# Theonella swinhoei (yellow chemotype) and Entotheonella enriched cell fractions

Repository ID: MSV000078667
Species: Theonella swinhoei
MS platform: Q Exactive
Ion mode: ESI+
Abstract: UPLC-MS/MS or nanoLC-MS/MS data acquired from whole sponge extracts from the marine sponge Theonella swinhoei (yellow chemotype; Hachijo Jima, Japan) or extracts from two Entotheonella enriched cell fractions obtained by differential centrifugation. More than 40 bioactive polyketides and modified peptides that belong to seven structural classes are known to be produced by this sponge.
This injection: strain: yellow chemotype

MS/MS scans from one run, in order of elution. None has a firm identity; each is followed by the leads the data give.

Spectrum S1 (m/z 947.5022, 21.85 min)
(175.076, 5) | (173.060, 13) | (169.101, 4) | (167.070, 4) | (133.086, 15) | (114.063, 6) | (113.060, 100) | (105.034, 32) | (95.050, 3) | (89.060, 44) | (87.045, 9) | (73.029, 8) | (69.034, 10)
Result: Fragments with one fitting formula: 89.060 C4H9O2+, 87.045 C4H7O2+, 73.029 C3H5O2+. Possible markers: 89.060 (polyethylene glycol unit). Formula: undetermined. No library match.

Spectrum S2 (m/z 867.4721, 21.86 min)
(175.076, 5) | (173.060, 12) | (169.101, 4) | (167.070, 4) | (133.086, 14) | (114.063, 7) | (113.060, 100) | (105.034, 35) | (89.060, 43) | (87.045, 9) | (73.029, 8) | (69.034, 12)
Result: Fragments with one fitting formula: 89.060 C4H9O2+, 87.045 C4H7O2+, 73.029 C3H5O2+. Possible markers: 89.060 (polyethylene glycol unit). Formula: undetermined. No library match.

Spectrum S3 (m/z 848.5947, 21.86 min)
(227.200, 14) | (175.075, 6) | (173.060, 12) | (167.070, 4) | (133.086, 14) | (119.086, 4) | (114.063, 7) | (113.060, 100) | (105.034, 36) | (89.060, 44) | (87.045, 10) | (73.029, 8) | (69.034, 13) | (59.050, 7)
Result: Ion formula probably C41H86NO16+. (p = 0.68).
Chance of each structure for C41H82O16 [M+NH4]+: CCCCCCCCCCCC(=O)OCCOCCOCCOCCOCCOCCOCCOCCOCCOCCOCCOCCOCCOCCOC, p=0.35; something else, p=0.65
Annotated peaks: m/z 227.200 C14H27O2+; m/z 175.075 C11H11O2+; m/z 113.060 C6H9O2+; m/z 105.034 C7H5O+; m/z 89.060 C4H9O2+; m/z 87.045 C4H7O2+; m/z 73.029 C3H5O2+; m/z 69.034 C4H5O+; m/z 59.050 C3H7O+

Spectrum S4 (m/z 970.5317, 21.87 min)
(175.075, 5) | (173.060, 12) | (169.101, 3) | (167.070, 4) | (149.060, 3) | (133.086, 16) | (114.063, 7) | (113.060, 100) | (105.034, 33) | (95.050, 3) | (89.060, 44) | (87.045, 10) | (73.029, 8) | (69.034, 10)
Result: Fragments with one fitting formula: 89.060 C4H9O2+, 87.045 C4H7O2+, 73.029 C3H5O2+. Possible markers: 89.060 (polyethylene glycol unit). Formula: undetermined. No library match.

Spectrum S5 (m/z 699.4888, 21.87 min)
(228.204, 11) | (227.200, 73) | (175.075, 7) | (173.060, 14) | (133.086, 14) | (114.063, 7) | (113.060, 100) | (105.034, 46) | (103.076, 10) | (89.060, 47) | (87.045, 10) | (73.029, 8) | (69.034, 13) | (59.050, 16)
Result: Likely CCCCCCCCCCCC(=O)OCCOCCOCCOCCOCCOCCOCCOCCOCCOCCOCCOC or a close isomer (C35H70O13, [M+H]+). (p = 0.71).
Chance of each structure for C35H70O13 [M+H]+: CCCCCCCCCCCC(=O)OCCOCCOCCOCCOCCOCCOCCOCCOCCOCCOCCOC, p=0.71; something else, p=0.29
Annotated peaks: m/z 227.200 C14H27O2+; m/z 175.075 C11H11O2+; m/z 113.060 C6H9O2+; m/z 105.034 C7H5O+; m/z 103.076 C5H11O2+; m/z 89.060 C4H9O2+; m/z 87.045 C4H7O2+; m/z 73.029 C3H5O2+; m/z 69.034 C4H5O+; m/z 59.050 C3H7O+

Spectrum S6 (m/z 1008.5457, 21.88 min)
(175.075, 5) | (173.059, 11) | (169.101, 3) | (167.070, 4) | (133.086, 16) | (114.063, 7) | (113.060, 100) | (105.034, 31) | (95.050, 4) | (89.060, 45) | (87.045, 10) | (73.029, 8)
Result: Fragments with one fitting formula: 89.060 C4H9O2+, 87.045 C4H7O2+, 73.029 C3H5O2+. Possible markers: 89.060 (polyethylene glycol unit). Formula: undetermined. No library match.

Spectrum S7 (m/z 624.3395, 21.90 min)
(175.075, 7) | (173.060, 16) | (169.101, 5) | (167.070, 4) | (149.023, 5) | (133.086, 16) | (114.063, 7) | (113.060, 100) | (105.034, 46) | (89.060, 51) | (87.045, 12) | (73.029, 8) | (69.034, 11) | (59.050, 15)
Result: Fragments with one fitting formula: 89.060 C4H9O2+, 87.045 C4H7O2+, 73.029 C3H5O2+, 59.050 C3H7O+. Possible markers: 89.060 (polyethylene glycol unit). Candidate ion formulas, none certain: C32H50NO11+ (94% of fragment height). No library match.

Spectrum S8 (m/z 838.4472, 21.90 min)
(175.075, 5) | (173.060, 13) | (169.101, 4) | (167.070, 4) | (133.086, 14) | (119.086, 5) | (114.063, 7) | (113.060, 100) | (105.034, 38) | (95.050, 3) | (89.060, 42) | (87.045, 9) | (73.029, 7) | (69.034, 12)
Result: Fragments with one fitting formula: 89.060 C4H9O2+, 87.045 C4H7O2+, 73.029 C3H5O2+. Possible markers: 89.060 (polyethylene glycol unit). Formula: undetermined. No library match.

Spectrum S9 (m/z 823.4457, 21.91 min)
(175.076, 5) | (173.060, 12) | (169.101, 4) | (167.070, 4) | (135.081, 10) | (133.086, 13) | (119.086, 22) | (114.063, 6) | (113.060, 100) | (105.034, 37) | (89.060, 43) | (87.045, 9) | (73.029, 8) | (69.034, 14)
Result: Fragments with one fitting formula: 89.060 C4H9O2+, 87.045 C4H7O2+, 73.029 C3H5O2+. Possible markers: 89.060 (polyethylene glycol unit). Formula: undetermined. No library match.

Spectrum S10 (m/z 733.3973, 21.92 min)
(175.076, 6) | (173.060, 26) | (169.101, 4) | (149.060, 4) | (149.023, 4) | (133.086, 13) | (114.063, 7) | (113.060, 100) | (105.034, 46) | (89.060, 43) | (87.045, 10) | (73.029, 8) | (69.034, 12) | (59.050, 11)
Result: Fragments with one fitting formula: 89.060 C4H9O2+, 87.045 C4H7O2+, 73.029 C3H5O2+, 59.050 C3H7O+. Possible markers: 89.060 (polyethylene glycol unit). Formula: undetermined. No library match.

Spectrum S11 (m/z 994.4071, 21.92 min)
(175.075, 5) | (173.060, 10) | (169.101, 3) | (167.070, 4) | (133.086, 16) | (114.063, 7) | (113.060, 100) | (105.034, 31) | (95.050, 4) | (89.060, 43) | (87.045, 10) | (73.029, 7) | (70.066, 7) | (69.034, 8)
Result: Fragments with one fitting formula: 89.060 C4H9O2+, 87.045 C4H7O2+, 73.029 C3H5O2+, 70.066 C4H8N+. Possible markers: 89.060 (polyethylene glycol unit). Formula: undetermined. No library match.

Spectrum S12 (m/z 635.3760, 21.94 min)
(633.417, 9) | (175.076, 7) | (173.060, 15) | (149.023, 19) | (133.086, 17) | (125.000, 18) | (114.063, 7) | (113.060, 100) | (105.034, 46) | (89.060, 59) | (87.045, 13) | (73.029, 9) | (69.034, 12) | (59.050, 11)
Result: Ion formula probably C35H51N6O3S+. The call may need more than this one scan. (p = 0.62).
Chance of each structure for C35H50N6O3S [M+H]+: CC(C)c1nc(CN(C)C(=O)NC(CCN2CCOCC2)C(=O)NC(CCC(N)Cc2ccccc2)Cc2ccccc2)cs1, p=0.40; something else, p=0.60
Annotated peaks: m/z 125.000 C4HN2O3+; m/z 113.060 C6H9O2+; m/z 105.034 C7H5O+; m/z 87.045 C4H7O2+; m/z 73.029 C3H5O2+; m/z 69.034 C4H5O+; m/z 59.050 C3H7O+

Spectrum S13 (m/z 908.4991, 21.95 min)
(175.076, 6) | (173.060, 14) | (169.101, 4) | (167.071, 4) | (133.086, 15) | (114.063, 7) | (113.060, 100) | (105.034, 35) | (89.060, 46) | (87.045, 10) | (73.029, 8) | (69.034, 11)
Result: Ion formula probably C47H74NO16+. (p = 0.72).
Annotated peaks: m/z 175.076 C11H11O2+; m/z 167.071 C9H11O3+; m/z 113.060 C6H9O2+; m/z 105.034 C7H5O+; m/z 89.060 C4H9O2+; m/z 87.045 C4H7O2+; m/z 73.029 C3H5O2+; m/z 69.034 C4H5O+

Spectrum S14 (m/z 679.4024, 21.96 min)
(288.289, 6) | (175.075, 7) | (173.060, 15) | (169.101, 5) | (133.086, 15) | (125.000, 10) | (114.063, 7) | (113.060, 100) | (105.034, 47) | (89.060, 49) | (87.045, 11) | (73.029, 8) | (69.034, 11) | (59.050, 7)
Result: Fragments with one fitting formula: 89.060 C4H9O2+, 87.045 C4H7O2+, 73.029 C3H5O2+, 59.050 C3H7O+. Possible markers: 89.060 (polyethylene glycol unit). Formula: undetermined. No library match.

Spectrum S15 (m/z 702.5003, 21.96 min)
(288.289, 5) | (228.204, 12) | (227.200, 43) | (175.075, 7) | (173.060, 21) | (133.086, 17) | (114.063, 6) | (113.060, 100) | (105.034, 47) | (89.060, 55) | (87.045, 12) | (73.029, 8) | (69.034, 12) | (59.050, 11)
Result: Likely CCCCCCCCCCCC(=O)OCCOCCOCCOCCOCCOCCOCCOCCOCCOCCOCCO or a close isomer (C34H68O13, [M+NH4]+). (p = 0.71).
Chance of each structure for C34H68O13 [M+NH4]+: CCCCCCCCCCCC(=O)OCCOCCOCCOCCOCCOCCOCCOCCOCCOCCOCCO, p=0.71; something else, p=0.29
Annotated peaks: m/z 288.289 C17H38NO2+; m/z 227.200 C14H27O2+; m/z 175.075 C11H11O2+; m/z 113.060 C6H9O2+; m/z 105.034 C7H5O+; m/z 89.060 C4H9O2+; m/z 87.045 C4H7O2+; m/z 73.029 C3H5O2+; m/z 69.034 C4H5O+; m/z 59.050 C3H7O+

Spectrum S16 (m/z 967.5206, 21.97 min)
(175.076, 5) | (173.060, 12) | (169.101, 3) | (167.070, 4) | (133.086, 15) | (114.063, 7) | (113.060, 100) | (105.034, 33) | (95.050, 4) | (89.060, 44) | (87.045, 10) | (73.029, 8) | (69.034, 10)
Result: Fragments with one fitting formula: 89.060 C4H9O2+, 87.045 C4H7O2+, 73.029 C3H5O2+. Possible markers: 89.060 (polyethylene glycol unit). Formula: undetermined. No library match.

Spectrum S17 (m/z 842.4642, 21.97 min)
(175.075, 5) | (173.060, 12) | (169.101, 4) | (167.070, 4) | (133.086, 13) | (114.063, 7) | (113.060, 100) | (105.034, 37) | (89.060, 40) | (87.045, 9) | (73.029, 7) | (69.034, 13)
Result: Fragments with one fitting formula: 89.060 C4H9O2+, 87.045 C4H7O2+, 73.029 C3H5O2+. Possible markers: 89.060 (polyethylene glycol unit). Formula: undetermined. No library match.

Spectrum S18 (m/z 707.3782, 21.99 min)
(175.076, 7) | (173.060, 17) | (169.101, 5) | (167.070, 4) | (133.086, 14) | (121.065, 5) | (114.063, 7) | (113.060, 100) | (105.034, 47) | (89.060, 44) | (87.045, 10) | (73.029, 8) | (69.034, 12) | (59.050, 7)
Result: Fragments with one fitting formula: 89.060 C4H9O2+, 87.045 C4H7O2+, 73.029 C3H5O2+, 59.050 C3H7O+. Possible markers: 89.060 (polyethylene glycol unit). Candidate ion formulas, none certain: C41H55O10+ (93% of fragment height). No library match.

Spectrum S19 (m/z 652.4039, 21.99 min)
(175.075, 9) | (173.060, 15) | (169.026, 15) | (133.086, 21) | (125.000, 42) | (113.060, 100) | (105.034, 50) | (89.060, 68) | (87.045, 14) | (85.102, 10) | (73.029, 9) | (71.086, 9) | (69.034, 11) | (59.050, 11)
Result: Ion formula probably C30H63KNO11+. Another ion of the same compound would help confirm this. (p = 0.68).
Annotated peaks: m/z 175.075 C11H11O2+; m/z 169.026 C6H10KO3+; m/z 125.000 C4H6KO2+; m/z 113.060 C6H9O2+; m/z 105.034 C7H5O+; m/z 89.060 C4H9O2+; m/z 87.045 C4H7O2+; m/z 85.102 C6H13+; m/z 73.029 C3H5O2+; m/z 71.086 C5H11+; m/z 69.034 C4H5O+; m/z 59.050 C3H7O+

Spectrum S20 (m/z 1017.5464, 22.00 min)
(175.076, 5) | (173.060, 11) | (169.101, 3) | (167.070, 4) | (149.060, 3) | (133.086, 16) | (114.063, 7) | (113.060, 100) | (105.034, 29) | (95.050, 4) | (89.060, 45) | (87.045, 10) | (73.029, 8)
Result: Fragments with one fitting formula: 89.060 C4H9O2+, 87.045 C4H7O2+, 73.029 C3H5O2+. Possible markers: 89.060 (polyethylene glycol unit). Formula: undetermined. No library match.

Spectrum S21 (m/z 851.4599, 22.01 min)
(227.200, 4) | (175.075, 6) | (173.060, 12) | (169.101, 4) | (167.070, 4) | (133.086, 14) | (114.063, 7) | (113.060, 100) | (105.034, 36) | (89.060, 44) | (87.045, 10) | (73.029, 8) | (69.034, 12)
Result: Fragments with one fitting formula: 89.060 C4H9O2+, 87.045 C4H7O2+, 73.029 C3H5O2+. Possible markers: 89.060 (polyethylene glycol unit). Formula: undetermined. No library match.

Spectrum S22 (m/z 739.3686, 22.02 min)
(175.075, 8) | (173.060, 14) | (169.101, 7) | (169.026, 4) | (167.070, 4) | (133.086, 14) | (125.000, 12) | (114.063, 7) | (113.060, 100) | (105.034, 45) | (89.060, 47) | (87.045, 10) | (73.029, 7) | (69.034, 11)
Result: Fragments with one fitting formula: 89.060 C4H9O2+, 87.045 C4H7O2+, 73.029 C3H5O2+. Possible markers: 89.060 (polyethylene glycol unit). Formula: undetermined. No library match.

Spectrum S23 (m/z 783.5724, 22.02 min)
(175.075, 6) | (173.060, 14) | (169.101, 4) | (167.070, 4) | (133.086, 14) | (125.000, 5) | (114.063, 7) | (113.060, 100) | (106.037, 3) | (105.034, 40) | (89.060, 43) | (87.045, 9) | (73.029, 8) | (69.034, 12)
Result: Fragments with one fitting formula: 89.060 C4H9O2+, 87.045 C4H7O2+, 73.029 C3H5O2+. Possible markers: 89.060 (polyethylene glycol unit). Formula: undetermined. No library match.

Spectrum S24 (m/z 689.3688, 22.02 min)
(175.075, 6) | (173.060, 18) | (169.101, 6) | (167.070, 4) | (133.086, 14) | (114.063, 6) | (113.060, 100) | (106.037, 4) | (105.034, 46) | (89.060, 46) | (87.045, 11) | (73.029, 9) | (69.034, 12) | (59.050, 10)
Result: Fragments with one fitting formula: 89.060 C4H9O2+, 87.045 C4H7O2+, 73.029 C3H5O2+, 59.050 C3H7O+. Possible markers: 89.060 (polyethylene glycol unit). Formula: undetermined. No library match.

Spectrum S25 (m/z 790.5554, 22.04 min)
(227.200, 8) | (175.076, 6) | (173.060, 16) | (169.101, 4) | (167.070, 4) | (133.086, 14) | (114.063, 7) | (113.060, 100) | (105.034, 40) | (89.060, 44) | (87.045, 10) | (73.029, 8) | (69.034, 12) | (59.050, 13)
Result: Ion formula probably C38H80NO15+. (p = 0.68).
Chance of each structure for C38H76O15 [M+NH4]+: CCCCCCCCCCCC(=O)OCCOCCOCCOCCOCCOCCOCCOCCOCCOCCOCCOCCOCCO, p=0.41; something else, p=0.59
Annotated peaks: m/z 227.200 C14H27O2+; m/z 175.076 C11H11O2+; m/z 169.101 C13H13+; m/z 113.060 C6H9O2+; m/z 105.034 C7H5O+; m/z 89.060 C4H9O2+; m/z 87.045 C4H7O2+; m/z 73.029 C3H5O2+; m/z 69.034 C4H5O+; m/z 59.050 C3H7O+

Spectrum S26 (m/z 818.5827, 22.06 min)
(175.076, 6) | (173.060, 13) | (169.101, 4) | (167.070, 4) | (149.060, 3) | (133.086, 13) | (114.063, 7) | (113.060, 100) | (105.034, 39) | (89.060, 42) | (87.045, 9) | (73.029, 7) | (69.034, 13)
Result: Fragments with one fitting formula: 89.060 C4H9O2+, 87.045 C4H7O2+, 73.029 C3H5O2+. Possible markers: 89.060 (polyethylene glycol unit). Formula: undetermined. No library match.

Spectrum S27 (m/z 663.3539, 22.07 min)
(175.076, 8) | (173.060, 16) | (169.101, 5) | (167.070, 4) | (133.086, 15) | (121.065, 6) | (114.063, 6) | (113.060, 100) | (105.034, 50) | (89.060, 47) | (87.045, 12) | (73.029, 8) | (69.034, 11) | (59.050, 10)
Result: Fragments with one fitting formula: 89.060 C4H9O2+, 87.045 C4H7O2+, 73.029 C3H5O2+, 59.050 C3H7O+. Possible markers: 89.060 (polyethylene glycol unit). Candidate ion formulas, none certain: C39H51O9+ (93% of fragment height). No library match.

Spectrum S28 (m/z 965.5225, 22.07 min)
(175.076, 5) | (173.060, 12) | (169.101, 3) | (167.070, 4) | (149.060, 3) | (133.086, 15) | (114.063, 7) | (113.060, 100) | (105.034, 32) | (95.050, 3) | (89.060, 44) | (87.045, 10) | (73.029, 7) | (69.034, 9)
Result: Fragments with one fitting formula: 89.060 C4H9O2+, 87.045 C4H7O2+, 73.029 C3H5O2+. Possible markers: 89.060 (polyethylene glycol unit). Formula: undetermined. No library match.

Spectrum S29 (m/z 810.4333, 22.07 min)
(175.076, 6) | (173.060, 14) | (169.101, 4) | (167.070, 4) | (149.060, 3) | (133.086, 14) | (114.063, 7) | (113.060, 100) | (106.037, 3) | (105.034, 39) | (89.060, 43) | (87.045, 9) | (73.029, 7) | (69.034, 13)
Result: Fragments with one fitting formula: 89.060 C4H9O2+, 87.045 C4H7O2+, 73.029 C3H5O2+. Possible markers: 89.060 (polyethylene glycol unit). Formula: undetermined. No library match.
